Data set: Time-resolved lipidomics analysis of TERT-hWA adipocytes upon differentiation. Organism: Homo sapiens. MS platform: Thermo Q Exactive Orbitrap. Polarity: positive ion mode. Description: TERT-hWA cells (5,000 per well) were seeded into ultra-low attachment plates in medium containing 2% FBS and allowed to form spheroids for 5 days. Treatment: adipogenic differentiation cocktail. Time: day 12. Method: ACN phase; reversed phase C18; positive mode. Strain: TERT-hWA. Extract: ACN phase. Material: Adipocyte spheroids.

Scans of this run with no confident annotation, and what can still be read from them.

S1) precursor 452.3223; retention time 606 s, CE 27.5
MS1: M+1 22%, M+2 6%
57.0707	145	C4H9+
89.0603	999	C4H9O2+
97.0049	69
97.0083	274
101.0966	61	C6H13O+
107.0708	124	C4H11O3+
111.0447	60	C6H7O2+
133.0863	523	C6H13O3+
145.1226	816	C8H17O2+
149.0238	67	C8H5O3+
149.1176	183	C7H17O3+
151.0966	65	C6H15O4+
155.0705	714	C8H11O3+
157.0865	161	C8H13O3+
163.1332	850	C8H19O3+
173.0811	175	C8H13O4+
177.1129	56	C8H17O4+
217.1075	306	C10H17O5+
228.9214	64
228.9312	47
239.1495	433	C10H23O6+
255.1596	188
261.1337	140
262.0718	49
273.1696	68
288.8129	48
317.1958	318
362.9156	48
What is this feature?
[M+NH4]+ of C22H42O8, probably Bis[2-(2-butoxyethoxy)ethyl] hexandioate, CCCCOCCOCCOC(=O)CCCCC(=O)OCCOCCOCCCC.
Candidates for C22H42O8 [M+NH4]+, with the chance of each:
  Bis[2-(2-butoxyethoxy)ethyl] hexandioate, CCCCOCCOCCOC(=O)CCCCC(=O)OCCOCCOCCCC (0.71)
  something else (0.29)

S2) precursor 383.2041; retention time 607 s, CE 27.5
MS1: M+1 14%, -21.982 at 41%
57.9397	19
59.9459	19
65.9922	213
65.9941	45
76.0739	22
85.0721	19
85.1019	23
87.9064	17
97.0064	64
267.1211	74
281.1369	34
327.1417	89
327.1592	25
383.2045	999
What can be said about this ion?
The ion is C18H32NaO7+.

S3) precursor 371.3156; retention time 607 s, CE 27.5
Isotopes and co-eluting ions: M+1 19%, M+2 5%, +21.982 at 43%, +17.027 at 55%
57.0708	176	C4H9+
58.9527	33
71.0863	290	C5H11+
73.0477	51
83.0499	51	C5H7O+
89.0606	41
91.0580	143
97.0062	146
101.0603	361	C5H9O2+
111.0447	359	C6H7O2+
128.9408	33
129.0550	876	C6H9O3+
147.0655	999	C6H11O4+
166.9027	35
166.9168	30
169.9008	34
171.1018	264	C9H15O3+
177.2163	38
189.1128	35
231.1596	95	C12H23O4+ (C10H20 lost)
269.9980	37
285.0109	86
312.1021	34
329.0840	56
355.0710	55
Best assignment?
[M+H]+ of C22H42O4, probably Di(2-ethylhexyl) adipate, CCCCC(CC)COC(=O)CCCCC(=O)OCC(CC)CCCC. Class: Fatty Acyls.
Candidates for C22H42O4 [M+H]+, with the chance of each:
  Di(2-ethylhexyl) adipate, CCCCC(CC)COC(=O)CCCCC(=O)OCC(CC)CCCC (0.85)
  something else (0.15)

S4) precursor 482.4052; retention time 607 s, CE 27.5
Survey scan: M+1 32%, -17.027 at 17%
69.0706	56	C5H9+
87.0809	42	C5H11O+
89.0603	999
97.0056	80
97.0085	97
99.0500	37
107.0708	48	C4H11O3+
108.1046	39
133.0863	906
149.1175	223	C7H17O3+
177.1125	257
239.1501	67	C10H23O6+
280.9026	41
283.1622	48
283.1748	235
289.0612	39
298.2146	48
307.2697	42
384.0154	42
What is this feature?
C25H56NO7+; most likely C25H52O7 as [M+NH4]+. No structure assigned. Class: Organooxygen compounds.
Candidates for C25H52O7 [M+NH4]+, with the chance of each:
  CCCCCCCCCCCCCOCCOCCOCCOCCOCCOCCO (0.27)
  CCCCCCCCCCCC(C)OCCOCCOCCOCCOCCOCCO (in silico) (0.08)
  something else (0.65)

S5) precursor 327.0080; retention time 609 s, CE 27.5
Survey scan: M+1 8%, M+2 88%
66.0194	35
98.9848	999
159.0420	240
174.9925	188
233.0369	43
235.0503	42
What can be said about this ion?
Ion formula probably C9H19Cl3O4P+.

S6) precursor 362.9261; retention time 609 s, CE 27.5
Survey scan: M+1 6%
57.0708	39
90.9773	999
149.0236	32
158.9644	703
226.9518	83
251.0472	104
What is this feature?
Reads as salt cluster ion (C5H5O10Na6+).

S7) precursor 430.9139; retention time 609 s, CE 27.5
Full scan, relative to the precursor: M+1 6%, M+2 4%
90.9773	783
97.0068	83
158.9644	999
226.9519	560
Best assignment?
Reads as salt cluster ion (C6H6O12Na7+).

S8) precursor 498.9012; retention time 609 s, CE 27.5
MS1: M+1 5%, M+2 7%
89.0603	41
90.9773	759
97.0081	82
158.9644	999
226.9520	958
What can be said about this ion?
Reads as salt cluster ion (C7H3O10F6Na6+).
